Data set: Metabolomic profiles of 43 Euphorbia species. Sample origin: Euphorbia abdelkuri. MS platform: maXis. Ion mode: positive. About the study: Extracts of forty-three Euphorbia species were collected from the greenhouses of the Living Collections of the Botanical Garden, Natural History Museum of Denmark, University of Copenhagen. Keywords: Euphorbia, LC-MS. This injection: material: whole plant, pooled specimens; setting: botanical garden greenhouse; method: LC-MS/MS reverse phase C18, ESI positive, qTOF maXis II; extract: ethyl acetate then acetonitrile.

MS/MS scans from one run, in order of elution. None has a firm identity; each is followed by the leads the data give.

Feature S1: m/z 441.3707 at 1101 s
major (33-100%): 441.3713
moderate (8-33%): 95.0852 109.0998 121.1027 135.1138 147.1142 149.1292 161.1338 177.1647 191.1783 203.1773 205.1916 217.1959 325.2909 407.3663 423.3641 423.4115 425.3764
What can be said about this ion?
The ion is C30H49O2+. This scan alone may not settle the call.

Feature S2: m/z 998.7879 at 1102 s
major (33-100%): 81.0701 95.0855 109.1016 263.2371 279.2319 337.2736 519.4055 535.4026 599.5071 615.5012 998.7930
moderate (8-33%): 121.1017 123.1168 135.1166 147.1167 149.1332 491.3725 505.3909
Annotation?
Fragments with one fitting formula: 135.1166 C10H15+, 123.1168 C9H15+, 95.0855 C7H11+, 81.0701 C6H9+.

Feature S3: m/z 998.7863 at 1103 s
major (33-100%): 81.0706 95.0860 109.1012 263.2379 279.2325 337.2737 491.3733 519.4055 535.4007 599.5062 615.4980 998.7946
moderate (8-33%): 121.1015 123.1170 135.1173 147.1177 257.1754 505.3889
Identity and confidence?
Fragments with one fitting formula: 109.1012 C8H13+.

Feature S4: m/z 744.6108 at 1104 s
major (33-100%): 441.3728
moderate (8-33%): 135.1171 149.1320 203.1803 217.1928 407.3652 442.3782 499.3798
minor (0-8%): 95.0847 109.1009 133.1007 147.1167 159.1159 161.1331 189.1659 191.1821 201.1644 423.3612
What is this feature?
Fragments with one fitting formula: 159.1159 C12H15+, 133.1007 C10H13+, 109.1009 C8H13+, 95.0847 C7H11+.

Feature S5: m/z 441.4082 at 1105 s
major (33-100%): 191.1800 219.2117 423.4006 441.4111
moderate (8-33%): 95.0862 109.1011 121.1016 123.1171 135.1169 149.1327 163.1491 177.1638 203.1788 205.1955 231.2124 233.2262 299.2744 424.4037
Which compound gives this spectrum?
Fragments with one fitting formula: 109.1011 C8H13+.

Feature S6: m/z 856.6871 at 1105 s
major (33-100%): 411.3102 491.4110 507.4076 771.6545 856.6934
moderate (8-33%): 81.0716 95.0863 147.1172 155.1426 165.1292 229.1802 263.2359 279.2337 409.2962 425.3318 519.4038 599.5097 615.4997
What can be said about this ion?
Fragments with one fitting formula: 155.1426 C10H19O+.

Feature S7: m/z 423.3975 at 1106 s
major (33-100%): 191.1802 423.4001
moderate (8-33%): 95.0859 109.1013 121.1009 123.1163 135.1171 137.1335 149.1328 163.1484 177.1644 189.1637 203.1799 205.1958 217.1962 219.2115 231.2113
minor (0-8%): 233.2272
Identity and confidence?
Fragments with one fitting formula: 123.1163 C9H15+.

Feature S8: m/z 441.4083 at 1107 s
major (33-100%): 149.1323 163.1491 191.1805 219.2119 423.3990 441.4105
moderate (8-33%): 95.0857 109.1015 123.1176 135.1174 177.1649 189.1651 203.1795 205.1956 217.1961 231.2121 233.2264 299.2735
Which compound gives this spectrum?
No confident match or formula.

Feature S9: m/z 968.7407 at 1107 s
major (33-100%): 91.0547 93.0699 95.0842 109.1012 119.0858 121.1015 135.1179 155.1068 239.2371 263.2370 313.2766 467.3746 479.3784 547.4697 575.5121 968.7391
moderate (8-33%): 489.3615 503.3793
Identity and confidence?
Fragments with one fitting formula: 109.1012 C8H13+, 95.0842 C7H11+, 93.0699 C7H9+.

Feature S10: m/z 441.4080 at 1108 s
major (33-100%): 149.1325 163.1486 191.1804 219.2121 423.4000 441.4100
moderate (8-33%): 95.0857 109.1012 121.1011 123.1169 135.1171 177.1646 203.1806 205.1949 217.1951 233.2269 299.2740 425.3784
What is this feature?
Not annotated.

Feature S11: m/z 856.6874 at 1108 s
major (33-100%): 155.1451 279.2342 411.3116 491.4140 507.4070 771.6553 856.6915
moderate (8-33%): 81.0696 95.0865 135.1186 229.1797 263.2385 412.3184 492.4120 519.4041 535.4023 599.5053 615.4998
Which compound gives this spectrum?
Fragments with one fitting formula: 81.0696 C6H9+.

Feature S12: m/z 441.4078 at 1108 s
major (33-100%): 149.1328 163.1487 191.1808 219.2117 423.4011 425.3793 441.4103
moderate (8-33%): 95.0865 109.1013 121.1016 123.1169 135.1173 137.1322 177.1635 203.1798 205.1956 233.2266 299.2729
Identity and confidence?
Fragments with one fitting formula: 137.1322 C10H17+.

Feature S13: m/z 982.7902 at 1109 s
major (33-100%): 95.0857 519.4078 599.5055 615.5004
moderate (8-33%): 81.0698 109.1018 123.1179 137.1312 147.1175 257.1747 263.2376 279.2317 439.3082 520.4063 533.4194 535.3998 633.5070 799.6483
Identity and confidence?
Fragments with one fitting formula: 137.1312 C10H17+, 95.0857 C7H11+, 81.0698 C6H9+.

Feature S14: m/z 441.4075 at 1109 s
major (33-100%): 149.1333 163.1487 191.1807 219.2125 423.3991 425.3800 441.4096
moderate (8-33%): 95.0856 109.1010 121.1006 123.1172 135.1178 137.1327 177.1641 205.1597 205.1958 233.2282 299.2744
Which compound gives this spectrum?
Fragments with one fitting formula: 109.1010 C8H13+, 95.0856 C7H11+.

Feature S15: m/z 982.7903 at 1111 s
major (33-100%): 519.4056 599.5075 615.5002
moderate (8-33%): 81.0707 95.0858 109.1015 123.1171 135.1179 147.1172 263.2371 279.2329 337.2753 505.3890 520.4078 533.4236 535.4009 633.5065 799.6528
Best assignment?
No confident match or formula.
